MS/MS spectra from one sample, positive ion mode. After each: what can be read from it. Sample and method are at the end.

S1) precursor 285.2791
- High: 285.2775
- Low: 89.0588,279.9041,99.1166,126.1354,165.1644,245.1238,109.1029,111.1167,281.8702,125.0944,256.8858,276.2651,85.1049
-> Ion C18H37O2+, likely [M+H]+ of C18H36O2; structure open. tR 9.0 min.

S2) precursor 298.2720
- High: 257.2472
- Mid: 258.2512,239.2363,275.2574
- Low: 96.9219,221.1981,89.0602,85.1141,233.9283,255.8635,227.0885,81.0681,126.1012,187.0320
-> Ion formula probably C18H36NO2+. tR 7.7 min.
Peak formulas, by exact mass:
  257.2472: C16H33O2+
  239.2363: C16H31O+

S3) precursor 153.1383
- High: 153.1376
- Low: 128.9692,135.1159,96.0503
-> Ion formula probably C9H17N2+. tR 6.7 min.

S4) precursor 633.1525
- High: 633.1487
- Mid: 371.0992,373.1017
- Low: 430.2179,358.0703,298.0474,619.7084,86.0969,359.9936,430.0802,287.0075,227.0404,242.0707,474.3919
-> Fragments with one fitting formula: 86.0969 C5H12N+. tR 9.3 min.

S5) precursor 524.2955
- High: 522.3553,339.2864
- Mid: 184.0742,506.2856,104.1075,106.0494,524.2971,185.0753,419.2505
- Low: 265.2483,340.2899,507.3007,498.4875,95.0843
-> Neutral losses: H2O to 506.2856. Fragments with one fitting formula: 106.0494 C3H8NO3+, 104.1075 C5H14NO+. Commonly read as 104.1075 (choline), though other structures fit. tR 4.8 min.

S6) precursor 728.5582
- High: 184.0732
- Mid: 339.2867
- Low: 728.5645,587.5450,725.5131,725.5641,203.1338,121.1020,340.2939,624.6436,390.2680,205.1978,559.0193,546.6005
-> Ion formula probably C41H79NO7P+. tR 10.6 min.
Peak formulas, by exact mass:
  728.5645: precursor
  546.6005: C38H76N+
  184.0732: C5H15NO4P+
  121.1020: C9H13+

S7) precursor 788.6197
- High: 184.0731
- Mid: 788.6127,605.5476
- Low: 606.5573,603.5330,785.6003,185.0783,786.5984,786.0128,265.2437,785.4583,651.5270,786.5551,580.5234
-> Ion C44H87NO8P+, likely [M+H]+ of C44H86NO8P; structure open. tR 10.2 min.
Peak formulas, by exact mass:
  788.6127: precursor
  605.5476: C39H73O4+
  603.5330: C39H71O4+
  184.0731: C5H15NO4P+

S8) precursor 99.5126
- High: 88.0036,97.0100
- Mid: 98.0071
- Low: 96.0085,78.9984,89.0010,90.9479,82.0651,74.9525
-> Not annotated. tR 14.7 min.

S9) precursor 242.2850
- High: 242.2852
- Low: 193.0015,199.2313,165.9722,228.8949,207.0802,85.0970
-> Ion formula probably C16H36N+. tR 10.0 min.

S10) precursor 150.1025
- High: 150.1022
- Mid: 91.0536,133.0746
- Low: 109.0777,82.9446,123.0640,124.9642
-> Ion formula probably C8H12N3+. This spectrum alone may not be enough to confirm it. tR 14.6 min.

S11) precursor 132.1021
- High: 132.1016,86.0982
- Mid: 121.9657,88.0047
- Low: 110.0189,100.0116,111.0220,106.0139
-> Ion formula probably C6H14NO2+. This scan alone may not settle the call. tR 9.7 min.

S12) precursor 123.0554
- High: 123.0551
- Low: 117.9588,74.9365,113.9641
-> Ion C6H7N2O+, likely [M+H]+ of C6H6N2O; structure open. tR 5.7 min.

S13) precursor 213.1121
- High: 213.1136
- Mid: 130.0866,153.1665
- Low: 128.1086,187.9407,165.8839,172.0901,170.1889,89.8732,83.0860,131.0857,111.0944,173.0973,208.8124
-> Fragments with one fitting formula: 83.0860 C6H11+. tR 12.5 min.

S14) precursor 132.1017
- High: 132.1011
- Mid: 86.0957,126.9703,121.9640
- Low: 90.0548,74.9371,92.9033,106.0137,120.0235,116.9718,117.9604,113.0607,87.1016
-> Ion C6H14NO2+, likely [M+H]+ of C6H13NO2; structure open. tR 8.0 min.

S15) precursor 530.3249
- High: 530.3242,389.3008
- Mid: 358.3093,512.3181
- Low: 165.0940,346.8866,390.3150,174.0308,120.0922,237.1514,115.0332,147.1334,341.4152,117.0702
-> Ion formula probably C27H49NO7P+. This scan alone may not settle the call. tR 4.7 min.

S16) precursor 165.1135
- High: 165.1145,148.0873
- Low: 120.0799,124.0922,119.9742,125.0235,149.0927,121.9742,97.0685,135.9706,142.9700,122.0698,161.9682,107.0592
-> Ion C8H13N4+, likely [M+H]+ of C8H12N4; structure open. tR 14.7 min.
Peak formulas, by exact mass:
  165.1145: precursor
  148.0873: C8H10N3+

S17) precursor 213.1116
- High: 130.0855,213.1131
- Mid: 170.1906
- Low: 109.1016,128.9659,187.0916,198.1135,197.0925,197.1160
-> Fragments with one fitting formula: 109.1016 C8H13+. tR 11.8 min.

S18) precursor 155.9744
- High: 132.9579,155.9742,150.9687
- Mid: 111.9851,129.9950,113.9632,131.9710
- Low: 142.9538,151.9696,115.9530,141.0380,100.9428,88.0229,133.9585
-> Reads as inorganic or metal-containing ion. tR 14.9 min.

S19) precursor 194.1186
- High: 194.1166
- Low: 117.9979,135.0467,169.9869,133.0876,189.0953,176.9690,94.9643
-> Ion formula probably C11H16NO2+. This scan alone may not settle the call. tR 5.5 min.

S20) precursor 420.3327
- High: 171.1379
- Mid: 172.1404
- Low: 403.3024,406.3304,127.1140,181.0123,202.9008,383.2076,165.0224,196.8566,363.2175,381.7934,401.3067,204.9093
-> Tentatively Triethylene glycol bis(2-ethylhexanoate), CCCCC(CC)C(=O)OCCOCCOCCOC(=O)C(CC)CCCC or a related isomer (C22H42O6, [M+NH4]+). tR 7.3 min.
Peak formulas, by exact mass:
  171.1379: C10H19O2+
Structure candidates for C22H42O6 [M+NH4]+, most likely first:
  Triethylene glycol bis(2-ethylhexanoate), CCCCC(CC)C(=O)OCCOCCOCCOC(=O)C(CC)CCCC 0.43
  2-[2-(2-octanoyloxyethoxy)ethoxy]ethyl octanoate, CCCCCCCC(=O)OCCOCCOCCOC(=O)CCCCCCC 0.14
  none of these 0.43

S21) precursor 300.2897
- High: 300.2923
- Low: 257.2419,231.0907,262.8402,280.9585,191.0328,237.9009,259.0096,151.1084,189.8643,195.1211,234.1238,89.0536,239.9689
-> Composition C18H38NO2+; not identified further. tR 5.9 min.

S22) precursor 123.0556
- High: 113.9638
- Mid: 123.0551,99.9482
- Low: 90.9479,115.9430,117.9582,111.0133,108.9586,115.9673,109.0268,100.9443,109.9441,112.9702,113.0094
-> Ion formula probably C6H7N2O+. Much of the strong signal is not assigned to this ion. tR 14.9 min.

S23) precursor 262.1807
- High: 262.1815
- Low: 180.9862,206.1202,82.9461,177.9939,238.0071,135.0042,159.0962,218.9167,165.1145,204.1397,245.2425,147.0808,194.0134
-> Ion formula probably C16H24NO2+. This scan alone may not settle the call. tR 11.6 min.

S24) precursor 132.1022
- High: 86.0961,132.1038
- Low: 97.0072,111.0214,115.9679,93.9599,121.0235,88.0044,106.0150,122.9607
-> Tentative formulas, best first: C6H14NO2+ (29% of fragment height). Neutral losses: CH2O2 to 86.0961. Fragments with one fitting formula: 86.0961 C5H12N+. Commonly read as 86.0961 (leucine or isoleucine immonium), though other structures fit. tR 8.6 min.

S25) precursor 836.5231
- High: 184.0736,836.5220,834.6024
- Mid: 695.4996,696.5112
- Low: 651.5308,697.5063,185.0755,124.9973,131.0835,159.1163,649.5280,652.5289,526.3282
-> Ion formula probably C49H75NO8P+. tR 10.0 min.
Peak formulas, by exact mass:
  836.5220: precursor
  696.5112: C43H71NO4P+
  652.5289: C42H70NO4+
  184.0736: C5H15NO4P+
  159.1163: C12H15+

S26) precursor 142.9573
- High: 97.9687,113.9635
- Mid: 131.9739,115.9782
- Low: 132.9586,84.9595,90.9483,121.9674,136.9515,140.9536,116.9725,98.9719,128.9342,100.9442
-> Reads as inorganic or metal-containing ion. tR 15.0 min.

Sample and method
Sample origin: Mus musculus
Acquired on: Bruker impact HD (Q-TOF)
Study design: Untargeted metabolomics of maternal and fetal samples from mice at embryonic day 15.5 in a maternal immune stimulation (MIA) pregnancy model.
Time: embryonic day 15.5
Study: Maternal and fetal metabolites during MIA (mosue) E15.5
Keywords: pregnancy, microbiome, fetomaternal, E15.5
